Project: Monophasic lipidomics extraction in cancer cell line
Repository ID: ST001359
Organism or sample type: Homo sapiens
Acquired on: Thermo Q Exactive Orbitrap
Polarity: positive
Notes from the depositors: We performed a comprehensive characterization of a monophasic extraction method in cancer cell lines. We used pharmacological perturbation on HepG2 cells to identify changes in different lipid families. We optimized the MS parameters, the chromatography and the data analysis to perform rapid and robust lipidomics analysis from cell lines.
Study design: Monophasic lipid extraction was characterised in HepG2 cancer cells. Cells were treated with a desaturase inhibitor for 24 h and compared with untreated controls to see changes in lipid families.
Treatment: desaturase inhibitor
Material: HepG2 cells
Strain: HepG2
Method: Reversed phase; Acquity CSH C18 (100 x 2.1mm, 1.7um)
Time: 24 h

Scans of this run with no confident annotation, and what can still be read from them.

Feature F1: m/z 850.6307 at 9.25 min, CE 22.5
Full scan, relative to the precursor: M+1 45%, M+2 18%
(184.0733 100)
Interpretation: Ion formula probably C49H89NO8P+. Estimated probability 0.81.
Peaks: 184.0733 = C5H15NO4P+

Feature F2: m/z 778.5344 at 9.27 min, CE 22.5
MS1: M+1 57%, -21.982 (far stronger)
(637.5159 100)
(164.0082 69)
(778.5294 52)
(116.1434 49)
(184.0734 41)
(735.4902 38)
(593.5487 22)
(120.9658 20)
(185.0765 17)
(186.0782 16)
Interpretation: Losses from the precursor: C2H8NO4P to 637.5159. Low-mass fragments fit 116.1434 C7H18N+. No formula scored well. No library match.

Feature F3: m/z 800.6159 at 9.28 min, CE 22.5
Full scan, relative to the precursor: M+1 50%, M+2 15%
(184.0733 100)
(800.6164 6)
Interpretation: Ion formula probably C45H87NO8P+. Estimated probability 0.82.
Peaks: 800.6164 = C45H87NO8P+ (precursor) | 184.0733 = C5H15NO4P+

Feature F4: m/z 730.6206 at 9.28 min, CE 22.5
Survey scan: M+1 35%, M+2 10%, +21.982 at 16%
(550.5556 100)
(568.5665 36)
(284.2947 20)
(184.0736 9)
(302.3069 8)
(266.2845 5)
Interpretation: Probably HexCer 36:0;O2, C42H83NO8, as [M+H]+. Estimated probability 0.80.
Peaks: 568.5665 = C36H74NO3+ | 550.5556 = C36H72NO2+ | 302.3069 = C18H40NO2+ | 284.2947 = C18H38NO+ | 266.2845 = C18H36N+

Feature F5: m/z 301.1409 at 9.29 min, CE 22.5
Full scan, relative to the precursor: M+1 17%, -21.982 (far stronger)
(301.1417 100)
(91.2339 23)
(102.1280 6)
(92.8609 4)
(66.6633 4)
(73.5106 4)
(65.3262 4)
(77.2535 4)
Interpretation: The ion is C16H22NaO4+. Another ion of the same compound would help confirm this.

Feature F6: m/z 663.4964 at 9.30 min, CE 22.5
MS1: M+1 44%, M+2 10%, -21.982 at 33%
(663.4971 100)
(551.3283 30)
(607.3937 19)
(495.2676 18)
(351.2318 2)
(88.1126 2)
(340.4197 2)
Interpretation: The ion is C41H68NaO5+. Another ion of the same compound would help confirm this.

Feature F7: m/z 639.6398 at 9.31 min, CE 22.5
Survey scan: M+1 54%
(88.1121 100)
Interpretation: Low-mass fragments fit 88.1121 C5H14N+. Formula candidates: C40H83N2O3+ 0.81. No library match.

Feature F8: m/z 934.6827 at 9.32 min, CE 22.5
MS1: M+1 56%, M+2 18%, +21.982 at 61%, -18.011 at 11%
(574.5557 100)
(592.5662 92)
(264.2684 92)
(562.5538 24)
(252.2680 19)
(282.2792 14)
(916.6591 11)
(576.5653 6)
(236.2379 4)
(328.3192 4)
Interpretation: A weak lead: Hex2Cer 38:1;O3, C50H95NO14, [M+H]+. Estimated probability 0.76.
Peaks: 592.5662 = C38H74NO3+ | 574.5557 = C38H72NO2+ | 562.5538 = C37H72NO2+ | 328.3192 = C20H42NO2+ | 282.2792 = C18H36NO+ | 264.2684 = C18H34N+ | 252.2680 = C17H34N+ | 236.2379 = C16H30N+
